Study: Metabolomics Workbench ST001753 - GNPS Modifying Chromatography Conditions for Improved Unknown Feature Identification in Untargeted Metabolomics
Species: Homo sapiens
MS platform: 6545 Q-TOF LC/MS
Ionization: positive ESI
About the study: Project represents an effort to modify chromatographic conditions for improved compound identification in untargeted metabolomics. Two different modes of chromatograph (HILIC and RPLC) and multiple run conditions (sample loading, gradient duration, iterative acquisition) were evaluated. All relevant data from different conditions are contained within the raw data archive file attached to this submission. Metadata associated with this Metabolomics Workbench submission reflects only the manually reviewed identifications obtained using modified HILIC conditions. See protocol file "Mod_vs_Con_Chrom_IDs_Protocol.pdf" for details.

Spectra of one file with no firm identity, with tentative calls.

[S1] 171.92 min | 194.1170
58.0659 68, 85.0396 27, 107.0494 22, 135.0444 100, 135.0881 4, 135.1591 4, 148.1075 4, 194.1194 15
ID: [M]+ of C11H16NO2; best candidate, uncertain: (4-carboxyphenyl)methyl-trimethylazanium, C[N+](C)(C)Cc1ccc(C(=O)O)cc1. Confidence 0.56.
Candidates for C11H16NO2 [M]+, with the chance of each: 0.56 (4-carboxyphenyl)methyl-trimethylazanium, C[N+](C)(C)Cc1ccc(C(=O)O)cc1; 0.06 (3-carboxyphenyl)methyl-trimethylazanium, C[N+](C)(C)Cc1cccc(C(=O)O)c1; 0.38 none of these
Peak assignments: m/z 194.1194 C11H16NO2+ precursor; m/z 135.0444 C8H7O2+ (loss of C3H9N); m/z 107.0494 C7H7O+ (loss of C4H9NO); m/z 58.0659 C3H8N+ (loss of C8H8O2)

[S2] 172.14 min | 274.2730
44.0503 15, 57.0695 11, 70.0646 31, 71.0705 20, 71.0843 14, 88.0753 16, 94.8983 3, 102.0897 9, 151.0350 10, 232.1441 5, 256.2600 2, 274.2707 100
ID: Small ions: 88.0753 C4H10NO+, 71.0843 C5H11+, 70.0646 C4H8N+, 57.0695 C4H9+, 44.0503 C2H6N+. Often a marker: 70.0646 (proline immonium); isomers are possible.

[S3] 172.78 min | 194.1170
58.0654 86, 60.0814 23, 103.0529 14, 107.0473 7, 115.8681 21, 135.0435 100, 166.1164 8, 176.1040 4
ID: [M]+ of C11H16NO2; best candidate, uncertain: (4-carboxyphenyl)methyl-trimethylazanium, C[N+](C)(C)Cc1ccc(C(=O)O)cc1. Confidence 0.55.
Candidates for C11H16NO2 [M]+, with the chance of each: 0.55 (4-carboxyphenyl)methyl-trimethylazanium, C[N+](C)(C)Cc1ccc(C(=O)O)cc1; 0.06 (3-carboxyphenyl)methyl-trimethylazanium, C[N+](C)(C)Cc1cccc(C(=O)O)c1; 0.39 none of these
Peak assignments: m/z 135.0435 C8H7O2+ (loss of C3H9N); m/z 103.0529 C8H7+ (loss of C3H9NO2); m/z 60.0814 C3H10N+ (loss of C8H6O2); m/z 58.0654 C3H8N+ (loss of C8H8O2)

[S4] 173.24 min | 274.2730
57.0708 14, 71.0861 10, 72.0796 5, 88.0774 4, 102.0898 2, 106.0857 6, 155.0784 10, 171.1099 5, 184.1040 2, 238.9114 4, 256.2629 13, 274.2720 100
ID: Tentatively Lauryldiethanolamine, CCCCCCCCCCCCN(CCO)CCO or a related isomer (C16H35NO2, [M+H]+). Confidence 0.52.
Candidates, with the chance of each: 0.52 Lauryldiethanolamine, CCCCCCCCCCCCN(CCO)CCO as [M+H]+; 0.05 Palmitic acid, CCCCCCCCCCCCCCCC(=O)O as [M+NH4]+; 0.43 none of these
Peak assignments: m/z 274.2720 C16H36NO2+ precursor; m/z 256.2629 C16H34NO+ (loss of H2O); m/z 106.0857 C4H12NO2+ (loss of C12H24); m/z 72.0796 C4H10N+; m/z 71.0861 C5H11+; m/z 57.0708 C4H9+

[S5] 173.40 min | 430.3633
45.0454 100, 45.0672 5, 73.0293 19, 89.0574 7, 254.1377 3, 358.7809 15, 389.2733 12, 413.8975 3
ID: Small ions: 73.0293 C3H5O2+. Candidate ion formulas, none certain: C23H48N3O4+ (56% of fragment height).

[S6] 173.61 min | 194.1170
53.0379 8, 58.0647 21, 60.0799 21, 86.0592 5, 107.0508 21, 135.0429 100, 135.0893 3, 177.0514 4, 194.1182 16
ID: [M]+ of C11H16NO2; best candidate, uncertain: (4-carboxyphenyl)methyl-trimethylazanium, C[N+](C)(C)Cc1ccc(C(=O)O)cc1. Confidence 0.56.
Candidates for C11H16NO2 [M]+, with the chance of each: 0.56 (4-carboxyphenyl)methyl-trimethylazanium, C[N+](C)(C)Cc1ccc(C(=O)O)cc1; 0.06 (3-carboxyphenyl)methyl-trimethylazanium, C[N+](C)(C)Cc1cccc(C(=O)O)c1; 0.38 none of these
Peak assignments: m/z 194.1182 C11H16NO2+ precursor; m/z 135.0429 C8H7O2+ (loss of C3H9N); m/z 86.0592 C4H8NO+ (loss of C7H8O); m/z 60.0799 C3H10N+ (loss of C8H6O2); m/z 58.0647 C3H8N+ (loss of C8H8O2); m/z 53.0379 C4H5+ (loss of C7H11NO2)

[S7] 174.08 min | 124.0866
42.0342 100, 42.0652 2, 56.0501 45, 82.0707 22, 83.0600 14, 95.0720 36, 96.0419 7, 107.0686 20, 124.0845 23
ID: Likely formula C6H9N3 ([M+H]+, ion C6H10N3+). This scan alone may not settle the call. Confidence 0.93.
Candidates for C6H9N3 [M+H]+, with the chance of each: 0.14 2,4,6-trimethyl-1,3,5-triazine, Cc1nc(C)nc(C)n1; 0.08 Cyanomethine, Cc1cc(N)nc(C)n1; 0.03 2,5-dimethylpyrimidin-4-amine, Cc1ncc(C)c(N)n1; 0.75 none of these
Peak assignments: m/z 83.0600 C4H7N2+ (loss of C2H3N); m/z 56.0501 C3H6N+ (loss of C3H4N2); m/z 42.0342 C2H4N+ (loss of C4H6N2)

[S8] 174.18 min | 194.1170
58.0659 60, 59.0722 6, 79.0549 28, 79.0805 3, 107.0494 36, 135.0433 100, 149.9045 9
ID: [M]+ of C11H16NO2; best candidate, uncertain: (4-carboxyphenyl)methyl-trimethylazanium, C[N+](C)(C)Cc1ccc(C(=O)O)cc1. Confidence 0.56.
Candidates for C11H16NO2 [M]+, with the chance of each: 0.56 (4-carboxyphenyl)methyl-trimethylazanium, C[N+](C)(C)Cc1ccc(C(=O)O)cc1; 0.06 (3-carboxyphenyl)methyl-trimethylazanium, C[N+](C)(C)Cc1cccc(C(=O)O)c1; 0.38 none of these
Peak assignments: m/z 135.0433 C8H7O2+ (loss of C3H9N); m/z 107.0494 C7H7O+ (loss of C4H9NO); m/z 79.0549 C6H7+ (loss of C5H9NO2); m/z 58.0659 C3H8N+ (loss of C8H8O2)

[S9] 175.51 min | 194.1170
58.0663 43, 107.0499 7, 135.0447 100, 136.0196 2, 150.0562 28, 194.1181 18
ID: Ion formula probably C11H16NO2+. This spectrum alone may not be enough to confirm it. Confidence 0.62.
Peak assignments: m/z 194.1181 C11H16NO2+ precursor; m/z 135.0447 C8H7O2+ (loss of C3H9N); m/z 107.0499 C7H7O+ (loss of C4H9NO)

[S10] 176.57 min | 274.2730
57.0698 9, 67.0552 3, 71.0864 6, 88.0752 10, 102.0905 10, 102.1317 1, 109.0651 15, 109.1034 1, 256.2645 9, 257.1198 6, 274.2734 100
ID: The ion is C16H36NO2+. Likely class: Fatty Acyls. Confidence 1.00.
Peak assignments: m/z 274.2734 C16H36NO2+ precursor; m/z 256.2645 C16H34NO+ (loss of H2O); m/z 71.0864 C5H11+; m/z 67.0552 C5H7+; m/z 57.0698 C4H9+

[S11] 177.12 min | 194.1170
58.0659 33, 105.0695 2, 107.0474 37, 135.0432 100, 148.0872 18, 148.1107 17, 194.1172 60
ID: [M]+ of C11H16NO2; best candidate, uncertain: (4-carboxyphenyl)methyl-trimethylazanium, C[N+](C)(C)Cc1ccc(C(=O)O)cc1. Confidence 0.56.
Candidates for C11H16NO2 [M]+, with the chance of each: 0.56 (4-carboxyphenyl)methyl-trimethylazanium, C[N+](C)(C)Cc1ccc(C(=O)O)cc1; 0.06 (3-carboxyphenyl)methyl-trimethylazanium, C[N+](C)(C)Cc1cccc(C(=O)O)c1; 0.38 none of these
Peak assignments: m/z 194.1172 C11H16NO2+ precursor; m/z 148.1107 C10H14N+ (loss of CH2O2); m/z 148.0872 C10H12O+•; m/z 135.0432 C8H7O2+ (loss of C3H9N); m/z 58.0659 C3H8N+ (loss of C8H8O2)

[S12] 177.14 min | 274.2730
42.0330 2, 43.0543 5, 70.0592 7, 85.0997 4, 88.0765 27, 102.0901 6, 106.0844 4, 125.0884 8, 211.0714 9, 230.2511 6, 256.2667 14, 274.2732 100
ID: Tentatively Lauryldiethanolamine, CCCCCCCCCCCCN(CCO)CCO or a related isomer (C16H35NO2, [M+H]+).

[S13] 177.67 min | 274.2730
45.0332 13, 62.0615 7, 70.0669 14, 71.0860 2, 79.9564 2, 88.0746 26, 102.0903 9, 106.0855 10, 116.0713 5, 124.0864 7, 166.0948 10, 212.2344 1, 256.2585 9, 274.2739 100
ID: Tentatively Lauryldiethanolamine, CCCCCCCCCCCCN(CCO)CCO or a related isomer (C16H35NO2, [M+H]+). Confidence 0.63.
Candidates, with the chance of each: 0.30 Palmitic acid, CCCCCCCCCCCCCCCC(=O)O as [M+NH4]+; 0.30 Lauryldiethanolamine, CCCCCCCCCCCCN(CCO)CCO as [M+H]+; 0.40 none of these
Peak assignments: m/z 274.2739 C16H36NO2+ precursor; m/z 106.0855 C4H12NO2+ (loss of C12H24); m/z 102.0903 C5H12NO+ (loss of C11H24O); m/z 88.0746 C4H10NO+ (loss of C12H26O); m/z 71.0860 C5H11+; m/z 45.0332 C2H5O+

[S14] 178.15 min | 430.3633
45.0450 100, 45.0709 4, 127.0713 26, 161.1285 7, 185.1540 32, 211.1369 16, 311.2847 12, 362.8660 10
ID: Candidate ion formulas, none certain: C23H48N3O4+ (54% of fragment height).

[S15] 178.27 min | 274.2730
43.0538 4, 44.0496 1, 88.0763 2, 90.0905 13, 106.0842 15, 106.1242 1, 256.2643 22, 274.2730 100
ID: Tentatively Lauryldiethanolamine, CCCCCCCCCCCCN(CCO)CCO or a related isomer (C16H35NO2, [M+H]+). Confidence 0.65.
Candidates, with the chance of each: 0.65 Lauryldiethanolamine, CCCCCCCCCCCCN(CCO)CCO as [M+H]+; 0.20 Palmitic acid, CCCCCCCCCCCCCCCC(=O)O as [M+NH4]+; 0.15 none of these
Peak assignments: m/z 274.2730 C16H36NO2+ precursor; m/z 256.2643 C16H34NO+ (loss of H2O); m/z 90.0905 C4H12NO+ (loss of C12H24O); m/z 88.0763 C4H10NO+ (loss of C12H26O); m/z 44.0496 C2H6N+; m/z 43.0538 C3H7+

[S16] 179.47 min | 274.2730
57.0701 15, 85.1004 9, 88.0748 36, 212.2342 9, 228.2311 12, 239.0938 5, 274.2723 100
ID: Tentatively Lauryldiethanolamine, CCCCCCCCCCCCN(CCO)CCO or a related isomer (C16H35NO2, [M+H]+). Confidence 0.61.
Candidates, with the chance of each: 0.61 Lauryldiethanolamine, CCCCCCCCCCCCN(CCO)CCO as [M+H]+; 0.16 Palmitic acid, CCCCCCCCCCCCCCCC(=O)O as [M+NH4]+; 0.23 none of these
Peak assignments: m/z 274.2723 C16H36NO2+ precursor; m/z 228.2311 C14H30NO+ (loss of C2H6O); m/z 88.0748 C4H10NO+ (loss of C12H26O); m/z 85.1004 C6H13+ (loss of C10H23NO2); m/z 57.0701 C4H9+

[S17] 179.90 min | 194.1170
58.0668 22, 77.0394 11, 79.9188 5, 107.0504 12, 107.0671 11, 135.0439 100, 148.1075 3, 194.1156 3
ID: The ion is C11H16NO2+. This scan alone may not settle the call. Confidence 0.98.
Peak assignments: m/z 194.1156 C11H16NO2+ precursor; m/z 135.0439 C8H7O2+ (loss of C3H9N); m/z 77.0394 C6H5+ (loss of C5H11NO2)

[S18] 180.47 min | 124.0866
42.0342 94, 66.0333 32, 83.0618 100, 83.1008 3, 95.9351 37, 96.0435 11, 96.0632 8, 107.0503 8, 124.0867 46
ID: Small ions: 66.0333 C4H4N+, 42.0342 C2H4N+.

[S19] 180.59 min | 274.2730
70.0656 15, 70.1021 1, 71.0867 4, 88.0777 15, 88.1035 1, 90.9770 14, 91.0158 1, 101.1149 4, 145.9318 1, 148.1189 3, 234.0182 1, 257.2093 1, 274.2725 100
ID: Likely formula C16H35NO2 ([M+H]+, ion C16H36NO2+).

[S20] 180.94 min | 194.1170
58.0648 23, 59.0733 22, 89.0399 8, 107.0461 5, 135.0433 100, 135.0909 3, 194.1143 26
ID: [M]+ of C11H16NO2; best candidate, uncertain: (4-carboxyphenyl)methyl-trimethylazanium, C[N+](C)(C)Cc1ccc(C(=O)O)cc1. Confidence 0.56.
Candidates for C11H16NO2 [M]+, with the chance of each: 0.56 (4-carboxyphenyl)methyl-trimethylazanium, C[N+](C)(C)Cc1ccc(C(=O)O)cc1; 0.06 (3-carboxyphenyl)methyl-trimethylazanium, C[N+](C)(C)Cc1cccc(C(=O)O)c1; 0.38 none of these
Peak assignments: m/z 135.0433 C8H7O2+ (loss of C3H9N); m/z 58.0648 C3H8N+ (loss of C8H8O2)

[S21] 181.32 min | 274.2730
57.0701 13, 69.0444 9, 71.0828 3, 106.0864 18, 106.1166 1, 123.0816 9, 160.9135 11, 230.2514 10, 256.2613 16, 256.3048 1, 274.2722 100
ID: Tentatively Lauryldiethanolamine, CCCCCCCCCCCCN(CCO)CCO or a related isomer (C16H35NO2, [M+H]+). Confidence 0.57.
Candidates, with the chance of each: 0.57 Lauryldiethanolamine, CCCCCCCCCCCCN(CCO)CCO as [M+H]+; 0.03 Methyl pentadecanoate, CCCCCCCCCCCCCCC(=O)OC as [M+NH4]+; 0.40 none of these
Peak assignments: m/z 274.2722 C16H36NO2+ precursor; m/z 256.2613 C16H34NO+ (loss of H2O); m/z 106.0864 C4H12NO2+ (loss of C12H24); m/z 57.0701 C4H9+

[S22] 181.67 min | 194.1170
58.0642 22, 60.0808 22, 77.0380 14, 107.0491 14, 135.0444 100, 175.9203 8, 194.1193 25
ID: [M]+ of C11H16NO2; best candidate, uncertain: (4-carboxyphenyl)methyl-trimethylazanium, C[N+](C)(C)Cc1ccc(C(=O)O)cc1. Confidence 0.55.
Candidates for C11H16NO2 [M]+, with the chance of each: 0.55 (4-carboxyphenyl)methyl-trimethylazanium, C[N+](C)(C)Cc1ccc(C(=O)O)cc1; 0.06 (3-carboxyphenyl)methyl-trimethylazanium, C[N+](C)(C)Cc1cccc(C(=O)O)c1; 0.39 none of these
Peak assignments: m/z 194.1193 C11H16NO2+ precursor; m/z 135.0444 C8H7O2+ (loss of C3H9N); m/z 107.0491 C7H7O+ (loss of C4H9NO); m/z 77.0380 C6H5+ (loss of C5H11NO2); m/z 60.0808 C3H10N+ (loss of C8H6O2); m/z 58.0642 C3H8N+ (loss of C8H8O2)

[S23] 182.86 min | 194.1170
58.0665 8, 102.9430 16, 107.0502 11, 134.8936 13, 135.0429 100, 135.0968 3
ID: Ion formula probably C11H16NO2+. This spectrum alone may not be enough to confirm it. Confidence 0.64.
Peak assignments: m/z 135.0429 C8H7O2+ (loss of C3H9N)

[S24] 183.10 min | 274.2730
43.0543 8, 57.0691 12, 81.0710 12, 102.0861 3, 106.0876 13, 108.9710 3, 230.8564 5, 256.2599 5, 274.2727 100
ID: Small ions: 57.0691 C4H9+, 43.0543 C3H7+.

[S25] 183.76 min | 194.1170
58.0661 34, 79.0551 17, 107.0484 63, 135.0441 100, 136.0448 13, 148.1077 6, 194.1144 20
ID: [M]+ of C11H16NO2; best candidate, uncertain: (4-carboxyphenyl)methyl-trimethylazanium, C[N+](C)(C)Cc1ccc(C(=O)O)cc1. Confidence 0.55.
Candidates for C11H16NO2 [M]+, with the chance of each: 0.55 (4-carboxyphenyl)methyl-trimethylazanium, C[N+](C)(C)Cc1ccc(C(=O)O)cc1; 0.06 (3-carboxyphenyl)methyl-trimethylazanium, C[N+](C)(C)Cc1cccc(C(=O)O)c1; 0.39 none of these
Peak assignments: m/z 135.0441 C8H7O2+ (loss of C3H9N); m/z 107.0484 C7H7O+ (loss of C4H9NO); m/z 79.0551 C6H7+ (loss of C5H9NO2); m/z 58.0661 C3H8N+ (loss of C8H8O2)

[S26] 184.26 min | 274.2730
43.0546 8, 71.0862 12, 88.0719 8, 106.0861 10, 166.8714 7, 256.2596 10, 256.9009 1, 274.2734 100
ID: Tentatively Lauryldiethanolamine, CCCCCCCCCCCCN(CCO)CCO or a related isomer (C16H35NO2, [M+H]+). This scan alone may not settle the call. Confidence 0.52.
Candidates, with the chance of each: 0.47 Lauryldiethanolamine, CCCCCCCCCCCCN(CCO)CCO as [M+H]+; 0.04 Ethyl myristate, CCCCCCCCCCCCCC(=O)OCC as [M+NH4]+; 0.03 Methyl pentadecanoate, CCCCCCCCCCCCCCC(=O)OC as [M+NH4]+; 0.46 none of these
Peak assignments: m/z 274.2734 C16H36NO2+ precursor; m/z 106.0861 C4H12NO2+ (loss of C12H24); m/z 71.0862 C5H11+; m/z 43.0546 C3H7+

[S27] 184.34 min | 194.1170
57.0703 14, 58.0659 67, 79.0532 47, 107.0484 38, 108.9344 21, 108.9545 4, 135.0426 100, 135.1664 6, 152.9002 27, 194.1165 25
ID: Ion formula probably C11H16NO2+. This spectrum alone may not be enough to confirm it. Confidence 0.66.
Peak assignments: m/z 194.1165 C11H16NO2+ precursor; m/z 107.0484 C7H7O+ (loss of C4H9NO); m/z 79.0532 C6H7+ (loss of C5H9NO2); m/z 58.0659 C3H8N+ (loss of C8H8O2); m/z 57.0703 C4H9+ (loss of C7H7NO2)

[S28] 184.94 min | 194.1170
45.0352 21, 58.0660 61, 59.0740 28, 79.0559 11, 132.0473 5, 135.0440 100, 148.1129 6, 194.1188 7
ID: [M]+ of C11H16NO2; best candidate, uncertain: (4-carboxyphenyl)methyl-trimethylazanium, C[N+](C)(C)Cc1ccc(C(=O)O)cc1. Confidence 0.54.
Candidates for C11H16NO2 [M]+, with the chance of each: 0.54 (4-carboxyphenyl)methyl-trimethylazanium, C[N+](C)(C)Cc1ccc(C(=O)O)cc1; 0.06 (3-carboxyphenyl)methyl-trimethylazanium, C[N+](C)(C)Cc1cccc(C(=O)O)c1; 0.40 none of these
Peak assignments: m/z 194.1188 C11H16NO2+ precursor; m/z 148.1129 C10H14N+ (loss of CH2O2); m/z 135.0440 C8H7O2+ (loss of C3H9N); m/z 58.0660 C3H8N+ (loss of C8H8O2)

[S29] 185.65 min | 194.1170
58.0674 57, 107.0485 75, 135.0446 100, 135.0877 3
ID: [M]+ of C11H16NO2; best candidate, uncertain: (4-carboxyphenyl)methyl-trimethylazanium, C[N+](C)(C)Cc1ccc(C(=O)O)cc1. Confidence 0.57.
Candidates for C11H16NO2 [M]+, with the chance of each: 0.57 (4-carboxyphenyl)methyl-trimethylazanium, C[N+](C)(C)Cc1ccc(C(=O)O)cc1; 0.06 (3-carboxyphenyl)methyl-trimethylazanium, C[N+](C)(C)Cc1cccc(C(=O)O)c1; 0.37 none of these
Peak assignments: m/z 135.0446 C8H7O2+ (loss of C3H9N); m/z 107.0485 C7H7O+ (loss of C4H9NO)
